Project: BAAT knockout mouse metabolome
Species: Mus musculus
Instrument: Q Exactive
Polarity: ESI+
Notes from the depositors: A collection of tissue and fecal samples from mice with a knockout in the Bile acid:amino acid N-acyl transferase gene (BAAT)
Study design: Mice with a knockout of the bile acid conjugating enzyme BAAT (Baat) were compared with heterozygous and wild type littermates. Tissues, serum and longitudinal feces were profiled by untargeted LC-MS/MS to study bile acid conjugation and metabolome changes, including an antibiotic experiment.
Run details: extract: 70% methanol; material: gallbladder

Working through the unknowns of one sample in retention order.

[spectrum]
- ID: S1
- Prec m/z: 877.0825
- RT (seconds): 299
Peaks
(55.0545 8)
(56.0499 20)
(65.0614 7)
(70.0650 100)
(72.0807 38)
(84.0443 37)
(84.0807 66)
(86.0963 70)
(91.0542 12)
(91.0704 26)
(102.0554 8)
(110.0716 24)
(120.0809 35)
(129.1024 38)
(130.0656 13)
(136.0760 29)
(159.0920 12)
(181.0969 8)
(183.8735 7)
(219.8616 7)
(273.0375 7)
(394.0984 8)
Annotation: Small ions: 159.0920 C10H11N2+, 136.0760 C8H10NO+, 130.0656 C9H8N+, 129.1024 C6H13N2O+, 120.0809 C8H10N+, 102.0554 C4H8NO2+, 91.0542 C7H7+, 86.0963 C5H12N+, 84.0807 C5H10N+, 84.0443 C4H6NO+, 72.0807 C4H10N+, 70.0650 C4H8N+, 56.0499 C3H6N+, 55.0545 C4H7+. Often a marker: 136.0760 (tyrosine immonium), 120.0809 (phenylalanine immonium), 86.0963 (leucine or isoleucine immonium); isomers are possible.

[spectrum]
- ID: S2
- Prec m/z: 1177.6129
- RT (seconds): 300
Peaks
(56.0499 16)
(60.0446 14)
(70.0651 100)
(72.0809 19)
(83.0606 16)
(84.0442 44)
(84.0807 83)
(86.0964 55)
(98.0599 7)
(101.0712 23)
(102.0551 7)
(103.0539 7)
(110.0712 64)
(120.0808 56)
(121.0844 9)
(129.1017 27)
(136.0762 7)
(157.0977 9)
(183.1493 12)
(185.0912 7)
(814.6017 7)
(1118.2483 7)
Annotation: Small ions: 136.0762 C8H10NO+, 120.0808 C8H10N+, 110.0712 C5H8N3+, 103.0539 C8H7+, 102.0551 C4H8NO2+, 101.0712 C4H9N2O+, 98.0599 C5H8NO+, 86.0964 C5H12N+, 84.0807 C5H10N+, 84.0442 C4H6NO+, 83.0606 C4H7N2+, 72.0809 C4H10N+, 70.0651 C4H8N+, 60.0446 C2H6NO+, 56.0499 C3H6N+. Often a marker: 120.0808 (phenylalanine immonium), 110.0712 (histidine immonium), 86.0964 (leucine or isoleucine immonium); isomers are possible.

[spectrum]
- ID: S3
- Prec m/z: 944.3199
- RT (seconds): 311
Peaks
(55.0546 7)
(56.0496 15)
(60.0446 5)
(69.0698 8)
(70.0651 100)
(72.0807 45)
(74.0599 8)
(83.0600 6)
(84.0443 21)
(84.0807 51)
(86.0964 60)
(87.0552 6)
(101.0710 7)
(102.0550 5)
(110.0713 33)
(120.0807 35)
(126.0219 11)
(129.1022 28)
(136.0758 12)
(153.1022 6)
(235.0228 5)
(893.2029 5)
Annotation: Small ions: 153.1022 C8H13N2O+, 136.0758 C8H10NO+, 129.1022 C6H13N2O+, 120.0807 C8H10N+, 110.0713 C5H8N3+, 101.0710 C4H9N2O+, 87.0552 C3H7N2O+, 86.0964 C5H12N+, 84.0807 C5H10N+, 84.0443 C4H6NO+, 83.0600 C4H7N2+, 74.0599 C3H8NO+, 72.0807 C4H10N+, 70.0651 C4H8N+, 69.0698 C5H9+, 56.0496 C3H6N+, 55.0546 C4H7+. Often a marker: 120.0807 (phenylalanine immonium), 110.0713 (histidine immonium), 86.0964 (leucine or isoleucine immonium); isomers are possible.

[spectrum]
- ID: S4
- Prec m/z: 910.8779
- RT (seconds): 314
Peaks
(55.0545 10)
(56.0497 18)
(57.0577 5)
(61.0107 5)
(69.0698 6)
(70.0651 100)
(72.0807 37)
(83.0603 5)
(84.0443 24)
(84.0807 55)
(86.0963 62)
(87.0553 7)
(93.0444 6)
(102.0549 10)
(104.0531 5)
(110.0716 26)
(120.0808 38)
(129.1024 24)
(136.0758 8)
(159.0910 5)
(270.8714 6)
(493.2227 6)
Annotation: Small ions: 159.0910 C10H11N2+, 136.0758 C8H10NO+, 129.1024 C6H13N2O+, 120.0808 C8H10N+, 102.0549 C4H8NO2+, 93.0444 C5H5N2+, 87.0553 C3H7N2O+, 86.0963 C5H12N+, 84.0807 C5H10N+, 84.0443 C4H6NO+, 83.0603 C4H7N2+, 72.0807 C4H10N+, 70.0651 C4H8N+, 69.0698 C5H9+, 56.0497 C3H6N+, 55.0545 C4H7+. Often a marker: 120.0808 (phenylalanine immonium), 86.0963 (leucine or isoleucine immonium), 84.0807 (lysine or pipecolate immonium); isomers are possible.

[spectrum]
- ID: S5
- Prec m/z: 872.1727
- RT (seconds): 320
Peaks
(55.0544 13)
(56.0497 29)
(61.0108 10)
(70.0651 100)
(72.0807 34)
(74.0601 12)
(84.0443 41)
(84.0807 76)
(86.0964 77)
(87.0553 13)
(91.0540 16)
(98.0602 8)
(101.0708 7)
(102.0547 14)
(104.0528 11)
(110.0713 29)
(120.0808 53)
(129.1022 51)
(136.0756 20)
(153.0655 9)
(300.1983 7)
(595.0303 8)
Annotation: Small ions: 153.0655 C7H9N2O2+, 136.0756 C8H10NO+, 129.1022 C6H13N2O+, 120.0808 C8H10N+, 110.0713 C5H8N3+, 102.0547 C4H8NO2+, 101.0708 C4H9N2O+, 98.0602 C5H8NO+, 91.0540 C7H7+, 87.0553 C3H7N2O+, 86.0964 C5H12N+, 84.0807 C5H10N+, 84.0443 C4H6NO+, 74.0601 C3H8NO+, 72.0807 C4H10N+, 70.0651 C4H8N+, 56.0497 C3H6N+, 55.0544 C4H7+. Often a marker: 136.0756 (tyrosine immonium), 120.0808 (phenylalanine immonium), 110.0713 (histidine immonium); isomers are possible.

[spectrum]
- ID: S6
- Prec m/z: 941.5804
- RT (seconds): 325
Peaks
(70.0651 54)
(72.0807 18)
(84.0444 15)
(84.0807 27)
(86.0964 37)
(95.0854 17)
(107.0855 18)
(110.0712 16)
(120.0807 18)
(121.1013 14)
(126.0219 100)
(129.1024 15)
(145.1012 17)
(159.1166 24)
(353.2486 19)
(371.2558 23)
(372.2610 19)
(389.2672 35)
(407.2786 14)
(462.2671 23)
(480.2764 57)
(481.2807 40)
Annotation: Small ions: 159.1166 C12H15+, 145.1012 C11H13+, 129.1024 C6H13N2O+, 121.1013 C9H13+, 120.0807 C8H10N+, 110.0712 C5H8N3+, 107.0855 C8H11+, 95.0854 C7H11+, 86.0964 C5H12N+, 84.0807 C5H10N+, 84.0444 C4H6NO+, 72.0807 C4H10N+, 70.0651 C4H8N+. Often a marker: 120.0807 (phenylalanine immonium), 110.0712 (histidine immonium), 86.0964 (leucine or isoleucine immonium); isomers are possible.

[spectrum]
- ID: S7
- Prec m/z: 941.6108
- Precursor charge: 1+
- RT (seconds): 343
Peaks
(70.0652 31) (C4H8N+)
(84.0447 10) (C4H6NO+)
(84.0811 20) (C5H10N+)
(86.0964 23) (C5H12N+)
(110.0719 9)
(120.0810 11) (C8H10N+)
(126.0219 54) (C2H8NO3S+)
(129.1026 10) (C6H13N2O+)
(136.0764 8) (C8H10NO+)
(147.1171 10) (C11H15+)
(157.1017 10) (C12H13+)
(208.0651 10)
(209.1327 21) (C16H17+)
(213.1640 8) (C16H21+)
(227.1434 19) (C16H19O+)
(319.2419 17)
(337.2520 42)
(462.2661 74) (C26H40NO4S+)
(480.2774 100) (C26H42NO5S+)
(498.2874 86)
(516.2993 54) (C26H46NO7S+)
(533.3222 9)
Annotation: Ion formula probably C54H89N2O7S2+. Another ion of the same compound would help confirm this. (p = 0.66)

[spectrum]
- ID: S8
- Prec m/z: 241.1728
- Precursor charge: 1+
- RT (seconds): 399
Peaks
(55.0545 16) (C4H7+ loss of C9H18N2S)
(59.9905 8) (CH2NS+ loss of C12H23N)
(77.0169 13)
(83.0814 6)
(83.0854 33) (C6H11+ (piece *C1CCCCC1))
(100.1120 57) (C6H14N+ (piece *NC1CCCCC1))
(190.9535 5)
(241.1735 100) (precursor)
Annotation: [M+H]+ of C13H24N2S, probably N,N'-Dicyclohexylthiourea, S=C(NC1CCCCC1)NC1CCCCC1. (p = 0.87).
Possible structures for C13H24N2S [M+H]+ (probability): N,N'-Dicyclohexylthiourea, S=C(NC1CCCCC1)NC1CCCCC1: 0.87; something else: 0.13

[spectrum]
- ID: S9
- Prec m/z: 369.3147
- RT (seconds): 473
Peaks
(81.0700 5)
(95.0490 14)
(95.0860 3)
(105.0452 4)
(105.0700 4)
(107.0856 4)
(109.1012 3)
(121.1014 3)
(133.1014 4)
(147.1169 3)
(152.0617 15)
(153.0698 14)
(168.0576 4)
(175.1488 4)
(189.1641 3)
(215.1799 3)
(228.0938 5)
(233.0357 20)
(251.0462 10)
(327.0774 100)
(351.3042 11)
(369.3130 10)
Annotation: Ion formula probably C26H41O+. Much of the strong signal is not assigned to this ion.

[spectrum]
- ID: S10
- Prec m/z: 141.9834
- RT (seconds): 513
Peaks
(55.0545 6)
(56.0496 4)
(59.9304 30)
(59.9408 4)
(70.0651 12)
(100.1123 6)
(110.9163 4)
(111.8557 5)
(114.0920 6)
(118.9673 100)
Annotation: Reads as inorganic or metal-containing ion. A better scan would help confirm this. (p = 0.78)

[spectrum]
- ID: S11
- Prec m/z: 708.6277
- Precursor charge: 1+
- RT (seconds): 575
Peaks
(55.0545 3)
(57.0701 4) (C4H9+)
(67.0542 4) (C5H7+)
(81.0697 10) (C6H9+)
(95.0854 8) (C7H11+)
(107.0852 4)
(109.1014 5) (C8H13+)
(121.1008 3)
(135.1169 7) (C10H15+)
(147.1168 9) (C11H15+)
(161.1326 9) (C12H17+)
(175.1485 5) (C13H19+)
(179.1424 4) (C12H19O+)
(203.1780 3)
(243.2103 6) (C18H27+)
(257.2256 3)
(277.2163 19) (C18H29O2+)
(295.2272 15) (C18H31O3+)
(369.3510 100) (C27H45+)
(409.7041 3)
(451.9815 3)
(632.8918 3)
Annotation: Likely formula C47H78O3 ([M+NH4]+, ion C47H82NO3+). (p = 0.84)

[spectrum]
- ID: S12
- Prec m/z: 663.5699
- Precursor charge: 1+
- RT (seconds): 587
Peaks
(57.0699 9) (C4H9+)
(69.0698 12) (C5H9+)
(71.0855 9) (C5H11+)
(81.0698 30) (C6H9+)
(83.0852 12) (C6H11+)
(93.0697 10) (C7H9+)
(95.0853 27) (C7H11+)
(105.0700 9) (C8H9+)
(107.0853 13) (C8H11+)
(109.1012 28) (C8H13+)
(111.1165 10) (C8H15+)
(119.0853 12) (C9H11+)
(121.1011 13) (C9H13+)
(133.1010 9) (C10H13+)
(135.1169 24) (C10H15+)
(147.1166 47) (C11H15+)
(149.1329 11) (C11H17+)
(161.1323 26) (C12H17+)
(175.1486 10) (C13H19+)
(243.2106 9) (C18H27+)
(277.2146 29)
(369.3509 100) (C27H45+)
Annotation: [M+H]+ of C45H74O3; a weak lead is CCCc1oc(CCCCCCCCC(=O)OC2CCC3(C)C(=CCC4C3CCC3(C)C(C(C)CCCC(C)C)CCC43)C2)c(C)c1C or something close to it. (p = 0.52)
